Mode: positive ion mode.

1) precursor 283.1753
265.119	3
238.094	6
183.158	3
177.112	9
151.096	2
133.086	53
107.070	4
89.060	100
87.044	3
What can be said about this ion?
Likely Hexaethylene glycol, OCCOCCOCCOCCOCCOCCO (C12H26O7, [M+H]+). Class: Organooxygen compounds. (p = 0.83). Elutes at 2.9 min.
Chance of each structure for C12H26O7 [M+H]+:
- 0.83 Hexaethylene glycol, OCCOCCOCCOCCOCCOCCO
- 0.17 other
Peaks:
- m/z 89.060 C4H9O2+
- m/z 133.086 C6H13O3+
- m/z 177.112 C8H17O4+

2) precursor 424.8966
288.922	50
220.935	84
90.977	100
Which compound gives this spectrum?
Reads as inorganic or metal-containing ion. A better scan would help confirm this. (p = 0.78). Elutes at 0.6 min.

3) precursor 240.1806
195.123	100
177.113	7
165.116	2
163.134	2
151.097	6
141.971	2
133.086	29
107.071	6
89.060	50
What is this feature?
Likely 3,6,9,12-Tetraoxatetradecan-1-ol, CCOCCOCCOCCOCCO (C10H22O5, [M+NH4]+). (p = 0.73). Elutes at 1.5 min.
Chance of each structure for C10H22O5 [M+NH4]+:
- 0.73 3,6,9,12-Tetraoxatetradecan-1-ol, CCOCCOCCOCCOCCO
- 0.27 other
Peaks:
- m/z 89.060 C4H9O2+
- m/z 107.071 C4H11O3+
- m/z 151.097 C6H15O4+
- m/z 177.113 C8H17O4+
- m/z 195.123 C8H19O5+

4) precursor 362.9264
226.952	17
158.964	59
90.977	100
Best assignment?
Probably not a sample metabolite as such: salt cluster ion, C5H5O10Na6+. (p = 0.94). Elutes at 0.7 min.

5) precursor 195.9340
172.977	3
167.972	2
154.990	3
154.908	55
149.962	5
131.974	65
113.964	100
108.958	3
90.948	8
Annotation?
Reads as inorganic or metal-containing ion. (p = 0.65). Elutes at 0.6 min.

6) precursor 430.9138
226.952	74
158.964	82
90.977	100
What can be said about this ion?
Probably not a sample metabolite as such: salt cluster ion, C6H6O12Na7+. (p = 0.84). Elutes at 0.6 min.

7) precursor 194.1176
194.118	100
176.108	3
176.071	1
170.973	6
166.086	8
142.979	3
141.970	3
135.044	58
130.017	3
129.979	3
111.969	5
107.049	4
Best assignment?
C11H16NO2+; most likely C11H15NO2 as [M+H]+. No structure assigned. (p = 0.85). Elutes at 2.0 min.
Chance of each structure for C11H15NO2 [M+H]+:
- 0.14 2-phenyl-2-(propylamino)acetic acid, CCCNC(C(=O)O)c1ccccc1
- 0.07 2-phenyl-2-(trimethylazaniumyl)acetate, C[N+](C)(C)C(C(=O)[O-])c1ccccc1
- 0.79 other
Peaks:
- m/z 107.049 C7H7O+
- m/z 135.044 C8H7O2+
- m/z 166.086 C9H12NO2+
- m/z 176.108 C11H14NO+
- m/z 194.118 precursor

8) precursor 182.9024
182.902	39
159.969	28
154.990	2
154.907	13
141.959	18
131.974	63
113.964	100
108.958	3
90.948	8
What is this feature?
Reads as inorganic or metal-containing ion. (p = 0.80). Elutes at 0.6 min.

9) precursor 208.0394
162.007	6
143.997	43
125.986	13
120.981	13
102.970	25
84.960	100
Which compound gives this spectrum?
Probably not a sample metabolite as such: calcium adduct ion, CaC7H10N3O2+. (p = 0.80). Elutes at 1.9 min.

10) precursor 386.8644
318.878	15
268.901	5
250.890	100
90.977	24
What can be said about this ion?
Reads as inorganic or metal-containing ion. (p = 0.80). Elutes at 0.6 min.

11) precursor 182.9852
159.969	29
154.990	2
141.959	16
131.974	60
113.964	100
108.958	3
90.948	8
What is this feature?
Reads as inorganic or metal-containing ion. (p = 0.80). Elutes at 1.4 min.

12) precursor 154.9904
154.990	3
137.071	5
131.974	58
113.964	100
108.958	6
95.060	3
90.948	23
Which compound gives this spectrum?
Reads as inorganic or metal-containing ion. (p = 0.80). Elutes at 0.9 min.

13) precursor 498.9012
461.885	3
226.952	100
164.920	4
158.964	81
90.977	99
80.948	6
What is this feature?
Probably not a sample metabolite as such: salt cluster ion, C7H3O10F6Na6+. (p = 0.96). Elutes at 0.7 min.

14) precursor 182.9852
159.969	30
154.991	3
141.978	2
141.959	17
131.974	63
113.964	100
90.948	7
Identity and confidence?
Reads as inorganic or metal-containing ion. (p = 0.80). Elutes at 2.6 min.

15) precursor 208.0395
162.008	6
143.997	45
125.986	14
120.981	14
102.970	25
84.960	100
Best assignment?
Probably not a sample metabolite as such: calcium adduct ion, CaC7H10N3O2+. (p = 0.80). Elutes at 1.1 min.

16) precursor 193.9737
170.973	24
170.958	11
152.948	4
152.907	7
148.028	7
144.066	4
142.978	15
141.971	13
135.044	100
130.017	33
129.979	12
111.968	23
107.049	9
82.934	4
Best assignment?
Reads as inorganic or metal-containing ion. A better scan would help confirm this. (p = 0.78). Elutes at 0.7 min.

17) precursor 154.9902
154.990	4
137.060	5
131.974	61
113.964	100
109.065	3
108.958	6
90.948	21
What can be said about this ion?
Probably not a sample metabolite as such: iron adduct ion, FeC4H7N2O+. (p = 0.92). Elutes at 2.2 min.

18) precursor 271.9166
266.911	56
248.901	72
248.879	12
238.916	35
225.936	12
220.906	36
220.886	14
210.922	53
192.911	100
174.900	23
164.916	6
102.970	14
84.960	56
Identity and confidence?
Reads as inorganic or metal-containing ion. (p = 0.80). Elutes at 0.6 min.

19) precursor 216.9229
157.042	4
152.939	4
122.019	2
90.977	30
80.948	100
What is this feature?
Probably not a sample metabolite as such: salt cluster ion, C2H2O4ClNa4+. (p = 0.97). Elutes at 0.7 min.

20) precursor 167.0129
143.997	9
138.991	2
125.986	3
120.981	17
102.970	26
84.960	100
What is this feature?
Reads as inorganic or metal-containing ion. (p = 0.80). Elutes at 1.3 min.

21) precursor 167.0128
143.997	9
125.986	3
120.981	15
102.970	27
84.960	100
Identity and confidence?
Reads as inorganic or metal-containing ion. (p = 0.80). Elutes at 2.6 min.

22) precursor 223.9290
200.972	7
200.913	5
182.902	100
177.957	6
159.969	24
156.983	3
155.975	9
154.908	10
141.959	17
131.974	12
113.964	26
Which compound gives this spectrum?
Reads as inorganic or metal-containing ion. (p = 0.80). Elutes at 0.6 min.

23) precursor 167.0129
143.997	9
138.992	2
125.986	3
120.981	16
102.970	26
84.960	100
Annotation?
Reads as inorganic or metal-containing ion. (p = 0.80). Elutes at 2.0 min.

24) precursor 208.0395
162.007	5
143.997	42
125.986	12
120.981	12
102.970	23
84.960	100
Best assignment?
Probably not a sample metabolite as such: calcium adduct ion, CaC7H10N3O2+. (p = 0.80). Elutes at 2.7 min.

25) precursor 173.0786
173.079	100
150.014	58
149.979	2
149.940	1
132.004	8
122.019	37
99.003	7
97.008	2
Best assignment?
Tentative composition C6H14NaO4+. A better scan would help confirm this. Elutes at 0.9 min.

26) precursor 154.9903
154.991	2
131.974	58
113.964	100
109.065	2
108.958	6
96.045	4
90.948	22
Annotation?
Reads as inorganic or metal-containing ion. (p = 0.80). Elutes at 1.3 min.

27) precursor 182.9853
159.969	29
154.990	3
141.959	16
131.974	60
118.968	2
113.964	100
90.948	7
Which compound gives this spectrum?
Reads as inorganic or metal-containing ion. (p = 0.80). Elutes at 2.1 min.

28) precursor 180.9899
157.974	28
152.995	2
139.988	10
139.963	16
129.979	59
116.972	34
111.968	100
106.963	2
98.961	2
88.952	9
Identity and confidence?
Reads as inorganic or metal-containing ion. (p = 0.80). Elutes at 0.6 min.

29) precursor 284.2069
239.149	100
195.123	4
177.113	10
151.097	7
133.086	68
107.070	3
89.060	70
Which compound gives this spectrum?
[M+NH4]+ of C12H26O6; best candidate, uncertain: 3,6,9,12,15-Pentaoxaheptadecan-1-ol, CCOCCOCCOCCOCCOCCO. Class: Organooxygen compounds. (p = 0.55). Elutes at 2.4 min.
Chance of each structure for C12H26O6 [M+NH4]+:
- 0.55 3,6,9,12,15-Pentaoxaheptadecan-1-ol, CCOCCOCCOCCOCCOCCO
- 0.45 other
Peaks:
- m/z 89.060 C4H9O2+
- m/z 133.086 C6H13O3+
- m/z 151.097 C6H15O4+
- m/z 195.123 C8H19O5+
- m/z 239.149 C10H23O6+

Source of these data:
Source given for the study: environmental samples
Instrument: Q Exactive
Sample: extract: solid phase extraction (PPL), methanol; setting: oxycline; material: dissolved organic matter from seawater (PPL extract); method: C18 reverse phase, Q Exactive, positive ESI
Data set: Lab ETNP 2017 and 2018
Repository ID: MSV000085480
